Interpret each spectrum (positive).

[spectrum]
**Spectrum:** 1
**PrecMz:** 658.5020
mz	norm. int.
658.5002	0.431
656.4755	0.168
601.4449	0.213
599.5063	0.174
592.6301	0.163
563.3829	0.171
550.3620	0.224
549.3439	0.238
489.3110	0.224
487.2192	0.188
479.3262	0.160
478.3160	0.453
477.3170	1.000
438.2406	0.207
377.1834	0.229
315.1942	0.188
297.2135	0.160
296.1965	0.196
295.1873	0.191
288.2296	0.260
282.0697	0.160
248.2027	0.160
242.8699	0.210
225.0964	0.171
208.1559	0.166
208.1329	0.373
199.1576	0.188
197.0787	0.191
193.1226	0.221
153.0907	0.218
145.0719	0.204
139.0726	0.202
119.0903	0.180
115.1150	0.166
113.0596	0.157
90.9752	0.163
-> Formula candidates: C40H68NO6+, score 0.17. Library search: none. Elutes at 673 s.

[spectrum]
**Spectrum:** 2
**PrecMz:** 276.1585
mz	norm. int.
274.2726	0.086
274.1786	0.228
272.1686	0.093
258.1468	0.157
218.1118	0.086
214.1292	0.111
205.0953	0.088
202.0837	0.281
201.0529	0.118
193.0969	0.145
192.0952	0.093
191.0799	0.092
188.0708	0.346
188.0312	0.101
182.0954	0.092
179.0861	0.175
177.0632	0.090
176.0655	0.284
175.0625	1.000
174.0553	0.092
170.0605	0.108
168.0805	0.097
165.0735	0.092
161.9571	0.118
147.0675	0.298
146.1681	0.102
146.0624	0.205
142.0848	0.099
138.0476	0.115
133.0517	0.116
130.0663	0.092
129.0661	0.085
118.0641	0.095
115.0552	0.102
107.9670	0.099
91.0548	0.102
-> C16H22NO3+; most likely C16H21NO3 as [M+H]+. No structure assigned. Estimated probability 0.89. Elutes at 698 s.
Fragment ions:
91.0548 C7H7+
115.0552 C9H7+
118.0641 C8H8N+
142.0848 C7H12NO2+
174.0553 C10H8NO2+
179.0861 C14H11+ loss of C2H11NO3
182.0954 C13H12N+ loss of C3H10O3
188.0708 C11H10NO2+ loss of C5H12O
258.1468 C16H20NO2+ loss of H2O

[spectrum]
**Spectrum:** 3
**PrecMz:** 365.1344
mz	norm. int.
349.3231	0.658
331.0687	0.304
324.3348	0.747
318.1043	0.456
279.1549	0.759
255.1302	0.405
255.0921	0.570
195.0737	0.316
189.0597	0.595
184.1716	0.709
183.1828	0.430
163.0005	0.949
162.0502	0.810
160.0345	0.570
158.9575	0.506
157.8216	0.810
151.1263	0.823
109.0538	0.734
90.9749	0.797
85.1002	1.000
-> Ion formula probably C20H22NaO5+. This scan alone may not settle the call. Much of the strong signal is not assigned to this ion. Elutes at 728 s.

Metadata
Organism or sample type: Pseudomonas aeruginosa
MS platform: maXis
Preparation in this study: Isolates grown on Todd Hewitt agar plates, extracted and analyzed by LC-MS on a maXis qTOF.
Study design: Clinical bacterial isolates from cystic fibrosis patients were grown on Todd Hewitt agar and profiled by LC-MS. Runs include isolates of several species plus blanks and mixed controls.
Medium: Todd Hewitt agar
Material: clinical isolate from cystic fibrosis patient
Project: CF Strains Todd Hewitt Agar
Keywords: Cystic fibrosis, bacterial isolates
Repository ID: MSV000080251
